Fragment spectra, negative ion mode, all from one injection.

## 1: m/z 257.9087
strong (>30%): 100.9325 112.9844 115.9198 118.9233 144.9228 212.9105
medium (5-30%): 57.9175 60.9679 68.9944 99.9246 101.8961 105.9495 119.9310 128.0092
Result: Reads as inorganic or metal-containing ion. Estimated probability 0.80. Observed at 7.4 min. Collision energy 30.

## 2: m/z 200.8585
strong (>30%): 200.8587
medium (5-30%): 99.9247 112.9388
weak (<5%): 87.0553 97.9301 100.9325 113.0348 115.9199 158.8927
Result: Reads as inorganic or metal-containing ion. Estimated probability 0.80. Observed at 7.4 min. Collision energy 30.

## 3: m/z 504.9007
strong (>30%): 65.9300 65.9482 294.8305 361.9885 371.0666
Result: Reads as inorganic or metal-containing ion. Estimated probability 0.65. Observed at 7.4 min. Collision energy 30.

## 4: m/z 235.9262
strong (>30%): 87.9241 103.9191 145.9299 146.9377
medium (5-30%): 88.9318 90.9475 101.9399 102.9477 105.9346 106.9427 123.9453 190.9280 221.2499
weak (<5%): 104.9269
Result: Reads as inorganic or metal-containing ion. Estimated probability 0.80. Observed at 7.4 min. Collision energy 30.

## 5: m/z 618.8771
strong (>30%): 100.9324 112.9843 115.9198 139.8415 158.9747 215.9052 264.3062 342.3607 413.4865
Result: Reads as inorganic or metal-containing ion. Estimated probability 0.65. Observed at 7.4 min. Collision energy 30.

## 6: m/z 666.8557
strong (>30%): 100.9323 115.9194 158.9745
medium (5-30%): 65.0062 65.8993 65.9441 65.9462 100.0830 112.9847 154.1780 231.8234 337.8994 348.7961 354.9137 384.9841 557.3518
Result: Reads as inorganic or metal-containing ion. Estimated probability 0.65. Observed at 7.4 min. Collision energy 30.

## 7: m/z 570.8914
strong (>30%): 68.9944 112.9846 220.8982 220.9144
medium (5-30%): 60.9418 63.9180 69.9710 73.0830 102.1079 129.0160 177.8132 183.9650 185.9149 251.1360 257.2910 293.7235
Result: Reads as inorganic or metal-containing ion. Estimated probability 0.65. Observed at 7.4 min. Collision energy 30.

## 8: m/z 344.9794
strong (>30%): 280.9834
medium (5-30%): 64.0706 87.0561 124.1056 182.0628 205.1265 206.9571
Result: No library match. Formula candidates: C9H7N4O7P2- (58% of fragment height). Observed at 7.4 min. Collision energy 30.

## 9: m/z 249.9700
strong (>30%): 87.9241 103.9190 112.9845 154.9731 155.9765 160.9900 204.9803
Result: Reads as inorganic or metal-containing ion. Estimated probability 0.80. The spectrum may be mixed. Observed at 7.4 min. Collision energy 30.

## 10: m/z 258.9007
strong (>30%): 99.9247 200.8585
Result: Reads as inorganic or metal-containing ion. Estimated probability 0.80. Observed at 7.4 min. Collision energy 30.

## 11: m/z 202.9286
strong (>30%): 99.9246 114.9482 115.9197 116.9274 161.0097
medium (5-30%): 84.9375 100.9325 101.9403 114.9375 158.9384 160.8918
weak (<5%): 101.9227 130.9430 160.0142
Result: Reads as inorganic or metal-containing ion. Estimated probability 0.80. Observed at 7.4 min. Collision energy 30.

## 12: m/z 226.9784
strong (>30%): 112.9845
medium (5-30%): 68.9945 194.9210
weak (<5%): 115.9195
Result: Reads as inorganic or metal-containing ion. Estimated probability 0.80. Observed at 7.4 min. Collision energy 30.

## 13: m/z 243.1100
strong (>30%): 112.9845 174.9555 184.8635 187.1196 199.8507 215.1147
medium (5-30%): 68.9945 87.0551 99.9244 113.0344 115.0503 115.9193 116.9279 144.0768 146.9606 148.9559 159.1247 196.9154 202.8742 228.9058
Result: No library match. No formula scored well. Precursor loses CO to 215.1147. The spectrum may be mixed. Observed at 7.4 min. Collision energy 30.

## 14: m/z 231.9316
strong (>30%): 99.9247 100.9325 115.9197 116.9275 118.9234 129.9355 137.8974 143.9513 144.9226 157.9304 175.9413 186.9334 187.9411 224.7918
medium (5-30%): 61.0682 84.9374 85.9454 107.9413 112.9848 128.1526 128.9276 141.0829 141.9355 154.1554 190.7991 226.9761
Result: Reads as inorganic or metal-containing ion. Estimated probability 0.80. Observed at 7.4 min. Collision energy 30.

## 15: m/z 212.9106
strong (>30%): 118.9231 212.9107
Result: Reads as inorganic or metal-containing ion. Estimated probability 0.80. Observed at 7.4 min. Collision energy 30.

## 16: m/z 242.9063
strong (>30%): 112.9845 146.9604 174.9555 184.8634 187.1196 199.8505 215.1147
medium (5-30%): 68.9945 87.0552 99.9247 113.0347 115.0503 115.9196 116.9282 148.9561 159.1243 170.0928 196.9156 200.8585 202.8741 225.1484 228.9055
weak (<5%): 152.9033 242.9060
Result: Reads as inorganic or metal-containing ion. Estimated probability 0.80. The spectrum may be mixed. Observed at 7.4 min. Collision energy 30.

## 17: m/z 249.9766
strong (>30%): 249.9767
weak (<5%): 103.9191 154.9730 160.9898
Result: Reads as inorganic or metal-containing ion. A better scan would help confirm this. Estimated probability 0.78. Observed at 7.4 min. Collision energy 30.

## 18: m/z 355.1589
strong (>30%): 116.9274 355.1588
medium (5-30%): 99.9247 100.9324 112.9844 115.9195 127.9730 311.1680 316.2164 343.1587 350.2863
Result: Probably not a sample metabolite as such: iron adduct ion, FeC17H31O4-. Estimated probability 0.54. Observed at 7.5 min. Collision energy 30.

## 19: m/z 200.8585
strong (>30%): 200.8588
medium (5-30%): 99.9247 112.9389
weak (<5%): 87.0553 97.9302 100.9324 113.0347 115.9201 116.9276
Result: Reads as inorganic or metal-containing ion. Estimated probability 0.80. Observed at 7.5 min. Collision energy 30.

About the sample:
Acquired on: Thermo Q Exactive HF-X Orbitrap
Preparation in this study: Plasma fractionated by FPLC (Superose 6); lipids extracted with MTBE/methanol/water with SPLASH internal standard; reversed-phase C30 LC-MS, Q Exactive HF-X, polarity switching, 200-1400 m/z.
Method: reversed phase C30, polarity switching
Run type: pooled QC
Run details: chromatography: Reversed phase; Thermo Accucore C30 (150 x 2.1 mm, 2.6 µm); material: Blood (plasma); sec fraction: QC Pool
Dataset: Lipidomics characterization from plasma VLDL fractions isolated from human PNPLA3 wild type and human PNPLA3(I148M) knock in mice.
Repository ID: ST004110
